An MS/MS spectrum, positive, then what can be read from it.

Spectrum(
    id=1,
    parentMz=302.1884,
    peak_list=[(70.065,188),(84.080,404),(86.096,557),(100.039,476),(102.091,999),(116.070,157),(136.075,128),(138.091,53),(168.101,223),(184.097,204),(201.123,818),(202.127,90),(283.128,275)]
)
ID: Fragments with one fitting formula: 116.070 C5H10NO2+, 100.039 C4H6NO2+, 86.096 C5H12N+, 84.080 C5H10N+, 70.065 C4H8N+. Possible markers: 86.096 (leucine or isoleucine immonium), 84.080 (lysine or pipecolate immonium), 70.065 (proline immonium). No confident formula. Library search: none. tR 5.2 min.

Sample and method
Organism: Pleionea
MS platform: impact II
Strain: CnH1-48
Medium: agar
Extract: Lyophilized
Data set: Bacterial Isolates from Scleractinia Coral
